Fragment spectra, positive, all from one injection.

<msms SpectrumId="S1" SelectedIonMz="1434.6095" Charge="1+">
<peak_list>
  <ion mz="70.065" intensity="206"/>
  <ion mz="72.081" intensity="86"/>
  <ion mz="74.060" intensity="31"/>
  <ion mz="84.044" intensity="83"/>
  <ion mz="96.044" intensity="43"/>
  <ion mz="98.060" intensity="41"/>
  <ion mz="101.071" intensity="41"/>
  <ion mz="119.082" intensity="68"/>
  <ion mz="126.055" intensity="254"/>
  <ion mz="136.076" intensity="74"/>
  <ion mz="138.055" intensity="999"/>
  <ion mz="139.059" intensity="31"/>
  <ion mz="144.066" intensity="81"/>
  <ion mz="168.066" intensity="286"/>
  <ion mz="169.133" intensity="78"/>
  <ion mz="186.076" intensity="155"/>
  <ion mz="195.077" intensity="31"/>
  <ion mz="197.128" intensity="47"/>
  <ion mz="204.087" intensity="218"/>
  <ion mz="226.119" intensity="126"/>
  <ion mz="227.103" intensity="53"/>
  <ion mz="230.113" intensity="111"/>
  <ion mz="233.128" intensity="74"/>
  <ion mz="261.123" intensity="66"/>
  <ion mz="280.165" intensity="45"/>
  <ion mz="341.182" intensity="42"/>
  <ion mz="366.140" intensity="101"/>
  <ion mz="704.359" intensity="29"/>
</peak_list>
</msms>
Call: Small ions: 168.066 C8H10NO3+, 138.055 C7H8NO2+, 126.055 C6H8NO2+, 72.081 C4H10N+, 70.065 C4H8N+. Elutes at 2.2 min.

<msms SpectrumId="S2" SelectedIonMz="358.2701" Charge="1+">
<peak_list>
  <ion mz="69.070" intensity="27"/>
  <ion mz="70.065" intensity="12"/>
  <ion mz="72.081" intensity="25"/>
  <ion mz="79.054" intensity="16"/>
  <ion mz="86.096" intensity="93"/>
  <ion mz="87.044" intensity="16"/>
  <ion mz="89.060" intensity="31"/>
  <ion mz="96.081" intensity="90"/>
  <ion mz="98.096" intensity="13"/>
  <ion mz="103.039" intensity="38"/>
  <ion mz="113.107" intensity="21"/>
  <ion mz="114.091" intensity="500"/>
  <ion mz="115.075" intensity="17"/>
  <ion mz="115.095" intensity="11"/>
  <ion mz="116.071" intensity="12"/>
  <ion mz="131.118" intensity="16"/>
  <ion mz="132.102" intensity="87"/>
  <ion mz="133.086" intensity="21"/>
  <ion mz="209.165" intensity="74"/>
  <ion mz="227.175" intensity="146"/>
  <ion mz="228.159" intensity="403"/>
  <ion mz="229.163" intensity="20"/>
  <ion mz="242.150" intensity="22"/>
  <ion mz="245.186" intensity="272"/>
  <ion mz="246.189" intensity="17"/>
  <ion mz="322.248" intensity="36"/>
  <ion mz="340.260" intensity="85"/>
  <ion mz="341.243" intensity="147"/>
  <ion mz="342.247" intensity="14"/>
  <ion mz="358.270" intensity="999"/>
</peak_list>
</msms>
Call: Neutral losses: NH3 to 341.243, H2O to 340.260. [M+H]+ of C18H35N3O4, probably 6-[6-(6-aminohexanoylamino)hexanoylamino]hexanoic acid, NCCCCCC(=O)NCCCCCC(=O)NCCCCCC(=O)O. Estimated probability 0.70. Elutes at 2.3 min.
Ranked candidates for C18H35N3O4 [M+H]+: 70% 6-[6-(6-aminohexanoylamino)hexanoylamino]hexanoic acid, NCCCCCC(=O)NCCCCCC(=O)NCCCCCC(=O)O | 30% other

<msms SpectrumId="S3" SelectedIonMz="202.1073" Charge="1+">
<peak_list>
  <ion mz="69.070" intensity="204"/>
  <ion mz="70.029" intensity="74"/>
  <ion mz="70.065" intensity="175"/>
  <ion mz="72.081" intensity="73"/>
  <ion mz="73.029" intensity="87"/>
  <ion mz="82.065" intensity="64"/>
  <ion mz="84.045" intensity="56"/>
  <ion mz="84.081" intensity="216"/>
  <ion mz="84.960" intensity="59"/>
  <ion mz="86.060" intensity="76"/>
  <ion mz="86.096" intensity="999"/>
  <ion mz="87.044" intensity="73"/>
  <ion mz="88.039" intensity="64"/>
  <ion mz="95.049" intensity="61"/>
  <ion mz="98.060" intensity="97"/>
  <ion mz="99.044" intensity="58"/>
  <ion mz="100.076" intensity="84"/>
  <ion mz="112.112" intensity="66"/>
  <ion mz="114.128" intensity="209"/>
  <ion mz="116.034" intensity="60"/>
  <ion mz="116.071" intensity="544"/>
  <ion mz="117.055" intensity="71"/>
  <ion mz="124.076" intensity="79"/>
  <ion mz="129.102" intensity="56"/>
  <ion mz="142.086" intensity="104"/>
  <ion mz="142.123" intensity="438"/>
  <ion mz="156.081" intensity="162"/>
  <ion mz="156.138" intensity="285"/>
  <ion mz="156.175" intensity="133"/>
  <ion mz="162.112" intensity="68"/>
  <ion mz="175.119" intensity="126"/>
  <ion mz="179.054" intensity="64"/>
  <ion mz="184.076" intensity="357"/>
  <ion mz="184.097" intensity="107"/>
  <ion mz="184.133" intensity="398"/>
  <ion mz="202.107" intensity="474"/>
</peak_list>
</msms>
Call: Neutral losses: H2O to 184.097, C2H4O2 to 142.086, C5H8O4 to 70.065. Small ions: 142.123 C8H16NO+, 116.071 C5H10NO2+, 114.128 C7H16N+, 86.096 C5H12N+, 84.081 C5H10N+. Tentative formulas, best first: C9H16NO4+ 0.78. Elutes at 2.3 min.

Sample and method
Source: Homo sapiens
Instrument: Q Exactive
Study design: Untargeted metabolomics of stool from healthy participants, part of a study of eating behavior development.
Clinical group: healthy
Method: C18 RP-UHPLC, Q Exactive, positive mode
Extract: ethanol-water (9:1)
Material: stool
Study: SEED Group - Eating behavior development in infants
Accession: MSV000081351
